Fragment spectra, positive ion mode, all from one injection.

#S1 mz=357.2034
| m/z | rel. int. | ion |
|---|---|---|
| 57.070 | 3 | C4H9+ |
| 62.982 | 4 |  |
| 69.070 | 2 | C5H9+ |
| 81.070 | 3 | C6H9+ |
| 95.086 | 4 | C7H11+ |
| 105.070 | 2 | C8H9+ |
| 109.065 | 2 | C7H9O+ |
| 109.101 | 3 | C8H13+ |
| 119.086 | 2 | C9H11+ |
| 121.101 | 3 | C9H13+ |
| 123.117 | 2 | C9H15+ |
| 133.101 | 3 | C10H13+ |
| 137.096 | 2 | C9H13O+ |
| 145.101 | 2 | C11H13+ |
| 147.117 | 2 | C11H15+ |
| 159.117 | 2 | C12H15+ (C8H15NaO4 lost) |
| 161.132 | 2 | C12H17+ (C8H13NaO4 lost) |
| 173.096 | 2 | C12H13O+ (C8H17NaO3 lost) |
| 185.027 | 5 |  |
| 199.042 | 2 |  |
| 201.127 | 3 | C14H17O+ (C6H13NaO3 lost) |
| 219.138 | 2 | C14H19O2+ (C6H11NaO2 lost) |
| 245.190 | 3 | C17H25O+ (C3H5NaO3 lost) |
| 257.202 | 2 |  |
| 295.205 | 2 | C19H28NaO+ (CH2O3 lost) |
| 297.187 | 3 |  |
| 311.201 | 3 |  |
| 313.214 | 2 | C19H30NaO2+ (CO2 lost) |
| 321.184 | 2 |  |
| 325.142 | 2 |  |
| 325.182 | 7 |  |
| 325.213 | 3 |  |
| 339.158 | 9 |  |
| 339.195 | 9 | C20H28NaO3+ (H2O lost) |
| 339.232 | 3 |  |
| 357.204 | 100 | C20H30NaO4+ (precursor) |
Assignment: Likely formula C20H30O4 ([M+Na]+, ion C20H30NaO4+). Confidence 0.79. RT 18.5 min.

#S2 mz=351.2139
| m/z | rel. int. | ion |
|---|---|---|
| 95.086 | 5 | C7H11+ |
| 107.086 | 2 |  |
| 109.101 | 4 | C8H13+ |
| 121.101 | 2 |  |
| 135.117 | 4 | C10H15+ |
| 141.016 | 2 |  |
| 143.032 | 100 | C4H8NaO4+ |
| 275.199 | 2 |  |
| 333.186 | 5 |  |
| 351.216 | 31 | C18H32NaO5+ (precursor) |
Assignment: Ion formula probably C18H32NaO5+. Another ion of the same compound would help confirm this. Confidence 0.60. RT 18.7 min.

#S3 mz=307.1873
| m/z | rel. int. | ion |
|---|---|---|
| 69.070 | 8 | C5H9+ |
| 81.070 | 12 | C6H9+ |
| 83.086 | 8 | C6H11+ |
| 93.070 | 9 | C7H9+ |
| 95.086 | 29 | C7H11+ |
| 99.006 | 25 | C2H4NaO3+ |
| 105.070 | 7 | C8H9+ |
| 107.086 | 9 | C8H11+ |
| 109.101 | 19 | C8H13+ (C8H15NaO4 lost) |
| 121.101 | 12 | C9H13+ (C7H15NaO4 lost) |
| 123.081 | 10 | C8H11O+ (C8H17NaO3 lost) |
| 123.117 | 8 | C9H15+ (C7H13NaO4 lost) |
| 135.117 | 12 | C10H15+ (C6H13NaO4 lost) |
| 149.133 | 6 | C11H17+ (C5H11NaO4 lost) |
| 151.075 | 9 | C9H11O2+ (C7H17NaO2 lost) |
| 153.128 | 10 | C10H17O+ (C6H11NaO3 lost) |
| 159.117 | 9 | C12H15+ (C4H13NaO4 lost) |
| 163.112 | 6 | C11H15O+ (C5H13NaO3 lost) |
| 165.127 | 7 | C11H17O+ (C5H11NaO3 lost) |
| 171.117 | 7 | C13H15+ (C3H13NaO4 lost) |
| 231.173 | 14 | C14H24NaO+ (C2H4O3 lost) |
| 233.133 | 6 |  |
| 233.154 | 12 | C15H21O2+ (CH7NaO2 lost) |
| 247.148 | 7 |  |
| 247.169 | 8 | C16H23O2+ (H5NaO2 lost) |
| 251.106 | 6 |  |
| 261.164 | 14 |  |
| 261.185 | 10 |  |
| 271.170 | 6 |  |
| 275.110 | 7 |  |
| 275.162 | 18 | C15H24NaO3+ (CH4O lost) |
| 289.124 | 11 |  |
| 289.160 | 15 |  |
| 289.179 | 18 | C16H26NaO3+ (H2O lost) |
| 289.217 | 7 |  |
| 307.189 | 100 | C16H28NaO4+ (precursor) |
Assignment: Ion formula probably C16H28NaO4+. This scan alone may not settle the call. Confidence 0.78. RT 18.4 min.

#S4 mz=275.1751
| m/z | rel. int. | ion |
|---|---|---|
| 81.070 | 8 | C6H9+ (C10H14N2O2 lost) |
| 85.101 | 32 | C6H13+ (C10H10N2O2 lost) |
| 95.086 | 22 | C7H11+ (C9H12N2O2 lost) |
| 98.024 | 100 | C4H4NO2+ (C12H19N lost) |
| 102.128 | 10 | C6H16N+ (C10H7NO2 lost) |
| 105.070 | 37 | C8H9+ (C8H14N2O2 lost) |
| 107.086 | 9 | C8H11+ (C8H12N2O2 lost) |
| 109.101 | 9 | C8H13+ (C8H10N2O2 lost) |
| 119.086 | 13 | C9H11+ (C7H12N2O2 lost) |
| 121.101 | 12 | C9H13+ (C7H10N2O2 lost) |
| 123.081 | 42 | C8H11O+ (C8H12N2O lost) |
| 123.117 | 8 | C9H15+ (C7H8N2O2 lost) |
| 133.076 | 32 | C8H9N2+ (C8H14O2 lost) |
| 133.101 | 14 | C10H13+ (C6H10N2O2 lost) |
| 135.117 | 10 | C10H15+ (C6H8N2O2 lost) |
| 145.101 | 8 | C11H13+ (C5H10N2O2 lost) |
| 147.117 | 8 | C11H15+ (C5H8N2O2 lost) |
| 159.117 | 18 | C12H15+ (C4H8N2O2 lost) |
| 161.133 | 12 | C12H17+ (C4H6N2O2 lost) |
| 169.032 | 23 |  |
| 173.133 | 12 | C13H17+ (C3H6N2O2 lost) |
| 174.055 | 18 | C10H8NO2+ (C6H15N lost) |
| 182.118 | 66 | C10H16NO2+ (C6H7N lost) |
| 187.148 | 7 | C14H19+ (C2H4N2O2 lost) |
| 201.128 | 12 | C14H17O+ (C2H6N2O lost) |
| 201.164 | 10 | C15H21+ (CH2N2O2 lost) |
| 205.123 | 8 | C13H17O2+ (C3H6N2 lost) |
| 215.143 | 41 | C15H19O+ (CH4N2O lost) |
| 215.180 | 20 |  |
| 219.138 | 8 | C14H19O2+ (C2H4N2 lost) |
| 229.123 | 9 | C15H17O2+ (CH6N2 lost) |
| 229.159 | 14 |  |
| 229.195 | 19 |  |
| 243.138 | 8 |  |
| 257.153 | 36 |  |
| 257.190 | 28 |  |
Assignment: Likely formula C16H22N2O2 ([M+H]+, ion C16H23N2O2+). Confidence 0.80. RT 18.5 min.
Possible structures for C16H22N2O2 [M+H]+ (probability): N'-(3,3-dimethylbutan-2-yl)-N-phenylbut-2-enediamide, CC(NC(=O)C=CC(=O)Nc1ccccc1)C(C)(C)C, p=0.11; not listed, p=0.89

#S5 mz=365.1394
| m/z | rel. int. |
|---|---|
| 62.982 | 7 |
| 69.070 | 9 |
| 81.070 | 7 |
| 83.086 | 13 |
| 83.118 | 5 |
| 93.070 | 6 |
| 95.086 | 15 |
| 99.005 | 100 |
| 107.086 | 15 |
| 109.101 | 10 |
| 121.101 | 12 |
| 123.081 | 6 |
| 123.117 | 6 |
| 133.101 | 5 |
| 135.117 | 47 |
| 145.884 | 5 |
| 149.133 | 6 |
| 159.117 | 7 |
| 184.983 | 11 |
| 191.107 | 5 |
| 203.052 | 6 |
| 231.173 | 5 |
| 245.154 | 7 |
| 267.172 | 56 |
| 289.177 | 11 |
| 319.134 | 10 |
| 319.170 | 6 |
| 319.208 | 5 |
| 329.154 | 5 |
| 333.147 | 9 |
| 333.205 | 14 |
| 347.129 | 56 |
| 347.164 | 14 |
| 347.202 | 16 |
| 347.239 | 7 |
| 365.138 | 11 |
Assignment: Losses from the precursor: H2O to 347.129. Fragments with one fitting formula: 159.117 C12H15+, 149.133 C11H17+, 135.117 C10H15+, 123.117 C9H15+, 123.081 C8H11O+, 121.101 C9H13+, 109.101 C8H13+, 107.086 C8H11+, 95.086 C7H11+, 93.070 C7H9+, 83.086 C6H11+, 81.070 C6H9+, 69.070 C5H9+. Formula: undetermined. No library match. RT 18.4 min.

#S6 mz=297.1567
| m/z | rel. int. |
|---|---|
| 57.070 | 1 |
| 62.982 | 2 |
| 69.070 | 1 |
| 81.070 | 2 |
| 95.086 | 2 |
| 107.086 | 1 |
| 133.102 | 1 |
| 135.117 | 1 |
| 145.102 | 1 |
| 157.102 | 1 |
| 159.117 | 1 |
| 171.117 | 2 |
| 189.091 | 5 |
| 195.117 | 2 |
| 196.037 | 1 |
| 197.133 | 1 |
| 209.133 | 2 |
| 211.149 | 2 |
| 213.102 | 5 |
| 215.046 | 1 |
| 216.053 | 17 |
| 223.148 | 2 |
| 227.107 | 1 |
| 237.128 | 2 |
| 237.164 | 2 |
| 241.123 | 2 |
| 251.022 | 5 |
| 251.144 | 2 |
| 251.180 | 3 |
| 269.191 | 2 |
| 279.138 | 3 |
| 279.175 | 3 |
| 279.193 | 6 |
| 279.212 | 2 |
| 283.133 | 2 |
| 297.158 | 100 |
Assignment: Ion formula probably C16H22N2NaO2+. Another ion of the same compound would help confirm this. RT 18.5 min.

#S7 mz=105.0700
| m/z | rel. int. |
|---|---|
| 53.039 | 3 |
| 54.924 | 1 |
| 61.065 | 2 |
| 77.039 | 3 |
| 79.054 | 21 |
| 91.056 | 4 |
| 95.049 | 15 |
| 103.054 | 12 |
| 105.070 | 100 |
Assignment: The ion is C8H9+. RT 18.4 min.

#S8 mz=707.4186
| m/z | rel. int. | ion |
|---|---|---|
| 343.131 | 2 |  |
| 387.122 | 7 |  |
| 563.378 | 18 | C27H56NaO10+ (C6H8O4 lost) |
| 635.398 | 100 | C30H60NaO12+ (C3H4O2 lost) |
| 707.419 | 91 | C33H64NaO14+ (precursor) |
Assignment: Likely formula C33H64O14 ([M+Na]+, ion C33H64NaO14+). Likely class: Carboxylic acids and derivatives. Another ion of the same compound would help confirm this. Confidence 0.84. RT 18.7 min.

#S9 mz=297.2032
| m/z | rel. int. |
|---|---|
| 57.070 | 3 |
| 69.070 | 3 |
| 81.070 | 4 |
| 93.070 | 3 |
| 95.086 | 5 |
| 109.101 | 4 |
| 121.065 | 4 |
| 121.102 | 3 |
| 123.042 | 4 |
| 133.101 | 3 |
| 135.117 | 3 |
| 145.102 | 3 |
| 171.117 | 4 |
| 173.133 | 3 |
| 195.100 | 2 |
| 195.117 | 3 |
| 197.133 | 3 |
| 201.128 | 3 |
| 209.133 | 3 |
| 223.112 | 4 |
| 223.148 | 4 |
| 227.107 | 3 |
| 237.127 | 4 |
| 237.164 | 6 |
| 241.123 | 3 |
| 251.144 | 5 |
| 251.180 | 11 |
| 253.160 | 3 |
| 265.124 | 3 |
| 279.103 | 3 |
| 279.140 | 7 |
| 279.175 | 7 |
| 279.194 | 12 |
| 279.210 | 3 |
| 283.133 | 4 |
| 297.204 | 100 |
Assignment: Losses from the precursor: H2O to 279.194. Fragments with one fitting formula: 95.086 C7H11+, 93.070 C7H9+, 81.070 C6H9+, 69.070 C5H9+, 57.070 C4H9+. Formula: undetermined. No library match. RT 18.4 min.

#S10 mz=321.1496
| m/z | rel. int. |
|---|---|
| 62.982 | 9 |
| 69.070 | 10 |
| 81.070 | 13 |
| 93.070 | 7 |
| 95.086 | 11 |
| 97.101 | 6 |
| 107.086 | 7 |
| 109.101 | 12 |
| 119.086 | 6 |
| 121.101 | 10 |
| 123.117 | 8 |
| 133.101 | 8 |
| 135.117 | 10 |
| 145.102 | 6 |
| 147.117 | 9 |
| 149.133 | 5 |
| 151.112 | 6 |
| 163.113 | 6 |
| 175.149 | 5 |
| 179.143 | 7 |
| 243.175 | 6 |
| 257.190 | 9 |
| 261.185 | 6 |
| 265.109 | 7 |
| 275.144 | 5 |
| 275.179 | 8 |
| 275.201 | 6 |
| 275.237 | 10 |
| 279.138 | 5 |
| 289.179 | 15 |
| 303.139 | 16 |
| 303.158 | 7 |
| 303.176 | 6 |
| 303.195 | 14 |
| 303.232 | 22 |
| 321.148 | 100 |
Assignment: Losses from the precursor: H2O to 303.139, CH2O2 to 275.144. Fragments with one fitting formula: 163.113 C11H15O+, 151.112 C10H15O+, 149.133 C11H17+, 147.117 C11H15+, 145.102 C11H13+, 135.117 C10H15+, 133.101 C10H13+, 123.117 C9H15+, 121.101 C9H13+, 119.086 C9H11+, 109.101 C8H13+, 107.086 C8H11+, 97.101 C7H13+, 95.086 C7H11+, 93.070 C7H9+, 81.070 C6H9+, 69.070 C5H9+. Formula: undetermined. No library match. RT 18.4 min.

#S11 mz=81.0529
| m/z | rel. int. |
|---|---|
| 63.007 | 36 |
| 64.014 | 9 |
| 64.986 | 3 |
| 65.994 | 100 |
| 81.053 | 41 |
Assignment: Ion formula probably C5H6N+. The selected precursor is its M+1 isotope peak. RT 18.7 min.

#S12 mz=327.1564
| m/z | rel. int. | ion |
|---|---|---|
| 69.070 | 1 | C5H9+ |
| 81.070 | 1 | C6H9+ |
| 83.049 | 1 | C5H7O+ |
| 95.086 | 1 | C7H11+ |
| 98.984 | 1 |  |
| 107.086 | 1 | C8H11+ |
| 109.101 | 1 | C8H13+ |
| 119.086 | 1 | C9H11+ |
| 121.101 | 1 | C9H13+ |
| 133.102 | 1 | C10H13+ (C8H11NaO4 lost) |
| 145.102 | 1 | C11H13+ (C7H11NaO4 lost) |
| 147.117 | 1 | C11H15+ (C7H9NaO4 lost) |
| 153.070 | 2 | C12H9+ (C6H15NaO4 lost) |
| 157.101 | 1 | C12H13+ (C6H11NaO4 lost) |
| 159.117 | 1 | C12H15+ (C6H9NaO4 lost) |
| 161.133 | 1 | C12H17+ (C6H7NaO4 lost) |
| 171.117 | 1 | C13H15+ (C5H9NaO4 lost) |
| 173.133 | 1 | C13H17+ (C5H7NaO4 lost) |
| 185.133 | 1 | C14H17+ (C4H7NaO4 lost) |
| 199.149 | 1 | C15H19+ (C3H5NaO4 lost) |
| 223.149 | 1 | C17H19+ (CH5NaO4 lost) |
| 228.094 | 1 |  |
| 233.037 | 3 |  |
| 251.047 | 1 |  |
| 253.195 | 1 |  |
| 267.175 | 1 |  |
| 267.212 | 1 |  |
| 281.154 | 1 |  |
| 281.191 | 1 |  |
| 291.139 | 1 |  |
| 291.175 | 1 |  |
| 295.170 | 1 |  |
| 309.147 | 1 | C18H22NaO3+ (H2O lost) |
| 309.187 | 4 |  |
| 309.222 | 1 |  |
| 327.157 | 100 | C18H24NaO4+ (precursor) |
Assignment: The ion is C18H24NaO4+. Another ion of the same compound would help confirm this. Confidence 0.96. RT 18.5 min.

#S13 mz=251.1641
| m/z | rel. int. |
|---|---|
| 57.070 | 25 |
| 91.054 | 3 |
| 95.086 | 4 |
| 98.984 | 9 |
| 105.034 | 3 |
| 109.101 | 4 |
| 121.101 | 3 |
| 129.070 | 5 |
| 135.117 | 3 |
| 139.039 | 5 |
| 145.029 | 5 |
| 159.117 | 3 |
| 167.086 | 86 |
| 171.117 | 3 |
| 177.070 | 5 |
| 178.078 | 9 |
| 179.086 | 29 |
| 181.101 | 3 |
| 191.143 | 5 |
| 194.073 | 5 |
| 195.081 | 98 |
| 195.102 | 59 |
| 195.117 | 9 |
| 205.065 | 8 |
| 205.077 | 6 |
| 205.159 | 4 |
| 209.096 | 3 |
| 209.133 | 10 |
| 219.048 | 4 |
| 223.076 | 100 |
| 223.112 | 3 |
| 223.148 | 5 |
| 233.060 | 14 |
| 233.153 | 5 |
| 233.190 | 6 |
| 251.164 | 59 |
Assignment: Likely formula C15H22O3 ([M+H]+, ion C15H23O3+). RT 18.4 min.

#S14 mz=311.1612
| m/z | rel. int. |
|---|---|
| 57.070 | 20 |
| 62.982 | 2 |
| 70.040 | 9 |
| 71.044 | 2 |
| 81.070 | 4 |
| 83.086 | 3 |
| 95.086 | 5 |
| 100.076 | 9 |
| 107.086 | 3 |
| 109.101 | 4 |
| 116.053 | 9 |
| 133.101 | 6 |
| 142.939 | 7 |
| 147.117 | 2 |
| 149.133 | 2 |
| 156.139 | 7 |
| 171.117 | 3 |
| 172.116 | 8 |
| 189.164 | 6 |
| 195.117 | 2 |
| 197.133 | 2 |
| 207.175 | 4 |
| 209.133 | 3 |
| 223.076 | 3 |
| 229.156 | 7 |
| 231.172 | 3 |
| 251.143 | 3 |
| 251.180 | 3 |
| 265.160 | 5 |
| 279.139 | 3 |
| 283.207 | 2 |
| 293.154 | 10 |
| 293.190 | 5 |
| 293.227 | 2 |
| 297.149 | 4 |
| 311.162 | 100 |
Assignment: The ion is C18H24NaO3+. Another ion of the same compound would help confirm this. RT 18.6 min.

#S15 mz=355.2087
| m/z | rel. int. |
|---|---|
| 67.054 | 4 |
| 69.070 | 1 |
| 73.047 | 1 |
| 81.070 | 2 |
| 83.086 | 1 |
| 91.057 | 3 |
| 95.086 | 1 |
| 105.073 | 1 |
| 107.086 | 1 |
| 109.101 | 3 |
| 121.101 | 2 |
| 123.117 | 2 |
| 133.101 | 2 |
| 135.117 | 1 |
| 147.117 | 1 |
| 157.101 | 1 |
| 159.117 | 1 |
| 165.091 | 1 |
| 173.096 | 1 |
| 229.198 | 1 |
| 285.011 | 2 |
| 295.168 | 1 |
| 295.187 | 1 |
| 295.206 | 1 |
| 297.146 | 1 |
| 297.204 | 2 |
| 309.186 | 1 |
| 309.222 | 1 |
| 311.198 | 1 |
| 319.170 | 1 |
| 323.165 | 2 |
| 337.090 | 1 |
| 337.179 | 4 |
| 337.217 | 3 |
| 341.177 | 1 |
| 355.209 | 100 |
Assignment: Losses from the precursor: C2H4O2 to 295.187. Fragments with one fitting formula: 159.117 C12H15+, 157.101 C12H13+, 147.117 C11H15+, 135.117 C10H15+, 133.101 C10H13+, 123.117 C9H15+, 121.101 C9H13+, 109.101 C8H13+, 107.086 C8H11+, 95.086 C7H11+, 83.086 C6H11+, 81.070 C6H9+, 69.070 C5H9+, 67.054 C5H7+. Formula: undetermined. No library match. RT 18.4 min.

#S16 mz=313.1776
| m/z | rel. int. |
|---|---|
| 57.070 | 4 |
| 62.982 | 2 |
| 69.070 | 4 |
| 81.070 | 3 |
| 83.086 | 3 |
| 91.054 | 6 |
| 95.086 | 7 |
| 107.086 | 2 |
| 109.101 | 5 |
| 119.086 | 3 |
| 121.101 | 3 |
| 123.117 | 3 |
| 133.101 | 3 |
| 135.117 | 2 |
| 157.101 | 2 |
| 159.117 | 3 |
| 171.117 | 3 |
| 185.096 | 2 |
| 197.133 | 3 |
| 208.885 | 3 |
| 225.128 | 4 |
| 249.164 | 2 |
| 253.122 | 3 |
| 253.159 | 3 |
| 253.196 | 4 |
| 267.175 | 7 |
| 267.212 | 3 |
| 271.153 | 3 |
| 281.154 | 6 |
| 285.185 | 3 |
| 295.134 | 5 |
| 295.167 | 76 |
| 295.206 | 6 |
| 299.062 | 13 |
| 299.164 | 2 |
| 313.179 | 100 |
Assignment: Losses from the precursor: H2O to 295.167. Fragments with one fitting formula: 109.101 C8H13+, 95.086 C7H11+, 91.054 C7H7+, 57.070 C4H9+. Tentative formulas, best first: C13H30O6P+ 0.47. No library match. RT 18.6 min.

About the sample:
MS platform: Q Exactive HF
Extract: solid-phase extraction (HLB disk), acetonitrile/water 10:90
Setting: river, Luxembourg monitoring
Material: river surface water
Method: LC-HRMS Q Exactive HF, positive mode
Dataset: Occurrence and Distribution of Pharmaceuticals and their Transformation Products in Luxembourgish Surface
